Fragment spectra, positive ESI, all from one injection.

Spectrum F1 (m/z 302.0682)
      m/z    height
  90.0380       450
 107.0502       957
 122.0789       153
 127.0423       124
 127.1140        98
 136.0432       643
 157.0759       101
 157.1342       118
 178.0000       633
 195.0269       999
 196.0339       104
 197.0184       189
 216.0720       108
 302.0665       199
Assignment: Small ions: 157.0759 C10H9N2+, 107.0502 C7H7O+. Retention time: 125 s.

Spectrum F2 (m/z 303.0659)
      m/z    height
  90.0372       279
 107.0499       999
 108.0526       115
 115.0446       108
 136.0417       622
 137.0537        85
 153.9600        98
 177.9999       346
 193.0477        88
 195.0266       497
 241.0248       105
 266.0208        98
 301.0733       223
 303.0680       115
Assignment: Small ions: 107.0499 C7H7O+. Retention time: 126 s.

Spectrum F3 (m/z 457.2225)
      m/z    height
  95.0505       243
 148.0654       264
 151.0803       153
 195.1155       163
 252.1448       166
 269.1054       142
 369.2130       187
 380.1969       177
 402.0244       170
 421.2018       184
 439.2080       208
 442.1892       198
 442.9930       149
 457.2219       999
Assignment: Tentative composition C26H33O7+. A better scan would help confirm this. Retention time: 225 s.

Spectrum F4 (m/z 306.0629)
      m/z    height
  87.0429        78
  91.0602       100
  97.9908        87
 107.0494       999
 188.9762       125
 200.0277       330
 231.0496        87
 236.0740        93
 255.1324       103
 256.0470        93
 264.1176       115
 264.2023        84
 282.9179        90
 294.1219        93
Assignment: Small ions: 87.0429 C4H7O2+. Retention time: 254 s.

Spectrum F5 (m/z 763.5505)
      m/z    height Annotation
 119.0839       133
 151.0086       112
 159.1170       156 C12H15+
 352.2620       116
 355.2623       999 C24H35O2+
 356.2575       160
 357.2720       173
 358.2714       139
 476.1917       139
 480.1522       109
 611.7801       133
 745.5346       133 C48H73O6+ (H2O lost)
 746.5546       112
 763.5585       442 C48H75O7+ precursor
Assignment: Tentative composition C48H75O7+. Retention time: 329 s.

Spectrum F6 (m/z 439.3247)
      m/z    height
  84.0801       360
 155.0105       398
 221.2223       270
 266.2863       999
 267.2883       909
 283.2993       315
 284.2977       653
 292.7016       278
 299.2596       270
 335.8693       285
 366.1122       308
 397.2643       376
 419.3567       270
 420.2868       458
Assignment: Tentative composition C25H44NO5+. What was isolated is the M+1 isotope of that ion. Retention time: 374 s.

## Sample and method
Organism or sample type: Homo sapiens
Acquired on: impact
Preparation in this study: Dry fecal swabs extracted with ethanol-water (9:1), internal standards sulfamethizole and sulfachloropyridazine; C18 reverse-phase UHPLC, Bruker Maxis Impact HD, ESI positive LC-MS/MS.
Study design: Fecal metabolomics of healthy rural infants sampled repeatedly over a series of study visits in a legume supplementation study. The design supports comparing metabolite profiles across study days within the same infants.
Material: feces
Extract: ethanol-water (9:1)
Time: day 24
Clinical group: healthy
Method: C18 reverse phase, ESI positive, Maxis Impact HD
Project: Malawi Legume Study
Tags: Stool, metabolomics
